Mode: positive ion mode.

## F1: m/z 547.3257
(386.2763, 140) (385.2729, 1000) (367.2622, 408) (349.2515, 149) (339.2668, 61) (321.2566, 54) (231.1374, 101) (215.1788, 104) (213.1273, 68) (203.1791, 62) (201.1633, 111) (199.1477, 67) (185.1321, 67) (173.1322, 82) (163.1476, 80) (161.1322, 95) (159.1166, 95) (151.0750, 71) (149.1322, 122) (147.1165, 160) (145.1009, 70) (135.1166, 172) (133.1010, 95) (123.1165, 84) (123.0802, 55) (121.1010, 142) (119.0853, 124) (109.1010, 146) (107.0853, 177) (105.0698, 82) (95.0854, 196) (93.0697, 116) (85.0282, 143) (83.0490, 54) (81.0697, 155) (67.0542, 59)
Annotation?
Likely formula C31H46O8 ([M+H]+, ion C31H47O8+). It comes off at 4.9 min.

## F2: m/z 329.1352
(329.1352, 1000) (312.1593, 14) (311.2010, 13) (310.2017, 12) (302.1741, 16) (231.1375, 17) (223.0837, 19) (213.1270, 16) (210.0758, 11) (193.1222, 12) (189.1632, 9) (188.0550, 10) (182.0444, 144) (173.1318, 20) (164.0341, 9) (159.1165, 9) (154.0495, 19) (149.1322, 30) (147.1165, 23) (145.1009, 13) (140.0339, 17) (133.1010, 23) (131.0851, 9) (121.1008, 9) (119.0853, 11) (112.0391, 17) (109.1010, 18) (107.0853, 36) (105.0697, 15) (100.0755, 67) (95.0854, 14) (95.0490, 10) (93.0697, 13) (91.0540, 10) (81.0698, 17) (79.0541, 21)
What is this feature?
The ion is C17H22NaO5+. Another ion of the same compound would help confirm this. It comes off at 4.9 min.

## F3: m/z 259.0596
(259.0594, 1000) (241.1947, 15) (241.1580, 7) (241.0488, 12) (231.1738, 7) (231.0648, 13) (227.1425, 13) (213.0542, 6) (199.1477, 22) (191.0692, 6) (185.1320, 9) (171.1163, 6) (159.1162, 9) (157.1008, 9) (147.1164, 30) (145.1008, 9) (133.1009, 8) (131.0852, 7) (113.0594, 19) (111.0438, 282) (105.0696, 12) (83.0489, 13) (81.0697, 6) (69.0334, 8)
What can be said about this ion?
Likely formula C14H10O5 ([M+H]+, ion C14H11O5+). It comes off at 5.0 min.

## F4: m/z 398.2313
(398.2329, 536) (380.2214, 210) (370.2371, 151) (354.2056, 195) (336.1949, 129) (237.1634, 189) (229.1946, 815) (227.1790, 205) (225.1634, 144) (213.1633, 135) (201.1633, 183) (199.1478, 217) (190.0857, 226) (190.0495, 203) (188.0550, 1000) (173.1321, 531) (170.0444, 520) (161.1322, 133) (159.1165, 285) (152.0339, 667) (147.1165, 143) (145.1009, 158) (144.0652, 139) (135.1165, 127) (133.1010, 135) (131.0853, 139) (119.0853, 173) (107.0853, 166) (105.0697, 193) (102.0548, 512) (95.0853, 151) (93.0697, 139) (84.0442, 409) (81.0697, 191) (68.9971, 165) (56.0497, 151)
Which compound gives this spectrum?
Likely formula C24H31NO4 ([M+H]+, ion C24H32NO4+). Class: Pyrrolines. It comes off at 5.0 min.
Chance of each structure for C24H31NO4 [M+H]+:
- Altercrasin E, CC=CC1C=C2C=CC3CC(C)CCC3C2(C)C(=O)C12C(=O)NC(C(C)O)C2=O (0.15)
- CC=CC=CC1C=CC2CC(C)C=CC2C1(C)C(O)=C1C(=O)NC(C(C)O)C1=O (in silico) (0.10)
- something else (0.75)

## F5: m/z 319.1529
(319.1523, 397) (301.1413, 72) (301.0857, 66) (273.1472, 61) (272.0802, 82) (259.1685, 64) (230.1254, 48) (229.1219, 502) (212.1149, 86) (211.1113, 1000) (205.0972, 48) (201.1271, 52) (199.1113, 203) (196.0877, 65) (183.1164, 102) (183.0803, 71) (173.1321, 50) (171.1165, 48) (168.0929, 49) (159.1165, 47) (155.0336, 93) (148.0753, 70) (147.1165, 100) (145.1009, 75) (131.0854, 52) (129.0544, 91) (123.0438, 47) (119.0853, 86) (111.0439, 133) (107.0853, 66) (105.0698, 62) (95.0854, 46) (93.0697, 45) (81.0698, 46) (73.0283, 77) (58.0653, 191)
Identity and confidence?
Best ion formula, uncertain: C18H23O5+. It comes off at 4.9 min.

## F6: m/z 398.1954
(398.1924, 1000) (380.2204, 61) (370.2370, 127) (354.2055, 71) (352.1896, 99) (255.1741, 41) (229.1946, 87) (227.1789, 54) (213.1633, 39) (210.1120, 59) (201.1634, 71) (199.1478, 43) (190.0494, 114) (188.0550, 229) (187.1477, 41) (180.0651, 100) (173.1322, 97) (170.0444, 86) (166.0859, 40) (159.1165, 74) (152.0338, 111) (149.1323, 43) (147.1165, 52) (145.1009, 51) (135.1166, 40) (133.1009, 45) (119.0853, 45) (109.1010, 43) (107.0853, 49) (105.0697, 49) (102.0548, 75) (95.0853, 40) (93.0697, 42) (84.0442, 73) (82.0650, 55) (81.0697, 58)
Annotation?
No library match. Formula: undetermined. Mass differences fit CO2 to 354.2055, CH2O2 to 352.1896. Small ions: 173.1322 C13H17+, 170.0444 C7H8NO4+, 159.1165 C12H15+, 145.1009 C11H13+, 102.0548 C4H8NO2+, 84.0442 C4H6NO+, 82.0650 C5H8N+, 81.0697 C6H9+. It comes off at 4.9 min.

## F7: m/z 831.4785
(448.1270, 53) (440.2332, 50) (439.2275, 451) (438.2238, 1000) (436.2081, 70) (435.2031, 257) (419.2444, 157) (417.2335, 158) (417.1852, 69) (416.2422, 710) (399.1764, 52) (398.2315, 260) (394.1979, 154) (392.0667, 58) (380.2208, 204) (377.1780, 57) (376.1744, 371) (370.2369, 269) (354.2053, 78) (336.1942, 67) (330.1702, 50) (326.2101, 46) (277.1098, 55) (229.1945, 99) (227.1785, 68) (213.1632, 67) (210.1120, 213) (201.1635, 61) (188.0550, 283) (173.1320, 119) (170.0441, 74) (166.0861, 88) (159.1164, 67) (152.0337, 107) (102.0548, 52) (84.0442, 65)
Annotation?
Best ion formula, uncertain: C48H67N2O10+. It comes off at 5.1 min.

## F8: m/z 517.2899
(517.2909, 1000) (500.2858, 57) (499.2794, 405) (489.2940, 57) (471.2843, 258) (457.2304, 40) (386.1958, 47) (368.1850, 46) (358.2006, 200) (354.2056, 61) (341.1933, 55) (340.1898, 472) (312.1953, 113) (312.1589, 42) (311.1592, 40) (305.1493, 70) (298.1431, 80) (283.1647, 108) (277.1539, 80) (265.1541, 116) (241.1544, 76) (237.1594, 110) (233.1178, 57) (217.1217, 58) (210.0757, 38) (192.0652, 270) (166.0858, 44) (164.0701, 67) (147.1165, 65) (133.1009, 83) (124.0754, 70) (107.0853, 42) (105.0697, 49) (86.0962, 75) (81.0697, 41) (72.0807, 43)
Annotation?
Likely formula C28H40N2O7 ([M+H]+, ion C28H41N2O7+). This scan alone may not settle the call. It comes off at 4.9 min.

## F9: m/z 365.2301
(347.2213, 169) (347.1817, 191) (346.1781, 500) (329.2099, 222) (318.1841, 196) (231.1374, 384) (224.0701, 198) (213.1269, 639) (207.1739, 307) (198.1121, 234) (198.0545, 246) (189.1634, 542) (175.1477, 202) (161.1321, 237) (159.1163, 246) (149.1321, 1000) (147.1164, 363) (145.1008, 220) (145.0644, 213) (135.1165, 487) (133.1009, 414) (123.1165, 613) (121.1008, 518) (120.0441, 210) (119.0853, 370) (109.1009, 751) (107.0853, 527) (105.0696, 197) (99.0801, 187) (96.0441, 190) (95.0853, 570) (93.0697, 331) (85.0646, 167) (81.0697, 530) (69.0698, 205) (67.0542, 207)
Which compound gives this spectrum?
Best ion formula, uncertain: C21H33O5+. This scan alone may not settle the call. It comes off at 5.0 min.

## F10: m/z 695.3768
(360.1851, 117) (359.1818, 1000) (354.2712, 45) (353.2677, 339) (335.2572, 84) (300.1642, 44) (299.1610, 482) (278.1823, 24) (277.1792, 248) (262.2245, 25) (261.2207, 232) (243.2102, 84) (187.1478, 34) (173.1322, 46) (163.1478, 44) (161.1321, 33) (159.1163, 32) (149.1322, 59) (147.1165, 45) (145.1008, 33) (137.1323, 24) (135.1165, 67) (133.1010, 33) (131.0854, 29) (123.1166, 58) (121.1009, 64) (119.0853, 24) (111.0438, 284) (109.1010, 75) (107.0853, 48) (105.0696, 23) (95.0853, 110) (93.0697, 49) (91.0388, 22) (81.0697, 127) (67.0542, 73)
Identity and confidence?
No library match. Formula: undetermined. Small ions: 149.1322 C11H17+, 135.1165 C10H15+, 123.1166 C9H15+, 111.0438 C6H7O2+, 109.1010 C8H13+, 95.0853 C7H11+, 81.0697 C6H9+, 67.0542 C5H7+. It comes off at 4.9 min.

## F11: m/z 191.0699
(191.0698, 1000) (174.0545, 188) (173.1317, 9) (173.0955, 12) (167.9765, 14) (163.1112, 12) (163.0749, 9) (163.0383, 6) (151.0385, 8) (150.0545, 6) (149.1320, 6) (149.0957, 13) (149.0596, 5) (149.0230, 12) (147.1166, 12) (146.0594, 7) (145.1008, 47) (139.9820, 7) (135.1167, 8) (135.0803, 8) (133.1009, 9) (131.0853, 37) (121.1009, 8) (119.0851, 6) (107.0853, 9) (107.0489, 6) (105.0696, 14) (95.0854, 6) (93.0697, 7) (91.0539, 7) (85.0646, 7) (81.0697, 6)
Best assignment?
The ion is C11H11O3+. This scan alone may not settle the call. It comes off at 5.0 min.

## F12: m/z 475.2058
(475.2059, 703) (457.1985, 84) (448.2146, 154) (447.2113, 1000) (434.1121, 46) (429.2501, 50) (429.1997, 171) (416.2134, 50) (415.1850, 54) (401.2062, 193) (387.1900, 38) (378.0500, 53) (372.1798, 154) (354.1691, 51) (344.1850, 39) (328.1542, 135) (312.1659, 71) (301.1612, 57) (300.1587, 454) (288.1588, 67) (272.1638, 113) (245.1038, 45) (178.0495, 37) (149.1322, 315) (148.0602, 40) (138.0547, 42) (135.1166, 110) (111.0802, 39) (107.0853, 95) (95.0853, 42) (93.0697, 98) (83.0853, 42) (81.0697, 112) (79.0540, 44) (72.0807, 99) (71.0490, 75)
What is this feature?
Likely formula C24H30N2O8 ([M+H]+, ion C24H31N2O8+). It comes off at 4.9 min.

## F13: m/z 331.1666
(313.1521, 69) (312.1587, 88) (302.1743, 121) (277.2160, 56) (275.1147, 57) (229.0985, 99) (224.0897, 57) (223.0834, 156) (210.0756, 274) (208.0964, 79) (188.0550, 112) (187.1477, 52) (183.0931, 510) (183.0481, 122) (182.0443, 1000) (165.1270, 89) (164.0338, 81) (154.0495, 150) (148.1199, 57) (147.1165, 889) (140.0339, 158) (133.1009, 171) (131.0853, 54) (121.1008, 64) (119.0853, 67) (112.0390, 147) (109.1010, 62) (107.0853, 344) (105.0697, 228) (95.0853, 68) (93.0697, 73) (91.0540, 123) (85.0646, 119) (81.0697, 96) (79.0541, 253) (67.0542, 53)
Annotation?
The ion is C18H28KO3+. Another ion of the same compound would help confirm this. It comes off at 4.9 min.

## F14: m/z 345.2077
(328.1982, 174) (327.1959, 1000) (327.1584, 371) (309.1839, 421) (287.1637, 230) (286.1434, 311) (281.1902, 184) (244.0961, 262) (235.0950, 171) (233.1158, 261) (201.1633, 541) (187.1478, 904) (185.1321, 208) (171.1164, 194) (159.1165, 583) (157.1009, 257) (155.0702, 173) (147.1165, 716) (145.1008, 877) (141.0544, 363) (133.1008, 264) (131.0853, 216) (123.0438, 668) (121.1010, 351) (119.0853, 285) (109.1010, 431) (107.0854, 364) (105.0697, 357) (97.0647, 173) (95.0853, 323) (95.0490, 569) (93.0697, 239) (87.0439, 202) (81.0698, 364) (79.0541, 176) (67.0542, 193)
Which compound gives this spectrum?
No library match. Formula: undetermined. Small ions: 159.1165 C12H15+, 145.1008 C11H13+, 141.0544 C7H9O3+, 123.0438 C7H7O2+, 109.1010 C8H13+, 107.0854 C8H11+, 95.0490 C6H7O+, 81.0698 C6H9+. It comes off at 4.9 min.

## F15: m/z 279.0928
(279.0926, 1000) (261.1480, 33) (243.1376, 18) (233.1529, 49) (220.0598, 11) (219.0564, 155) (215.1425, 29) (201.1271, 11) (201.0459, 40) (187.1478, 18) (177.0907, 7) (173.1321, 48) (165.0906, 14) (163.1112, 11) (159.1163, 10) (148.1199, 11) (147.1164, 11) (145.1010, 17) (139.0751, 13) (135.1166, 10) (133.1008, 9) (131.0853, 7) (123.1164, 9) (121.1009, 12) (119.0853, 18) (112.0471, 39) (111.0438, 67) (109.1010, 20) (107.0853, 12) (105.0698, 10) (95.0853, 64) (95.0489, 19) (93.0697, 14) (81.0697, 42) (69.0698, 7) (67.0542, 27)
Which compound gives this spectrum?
Best ion formula, uncertain: C18H16OP+. This scan alone may not settle the call. It comes off at 5.0 min.

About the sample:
Organism: Alternaria
MS platform: Q Exactive
Method: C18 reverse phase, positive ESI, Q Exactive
Material: fungal culture extract
Time: 3 weeks
Extract: ethyl acetate
Project: Chemical and Genetic Fungal Diversity
Repository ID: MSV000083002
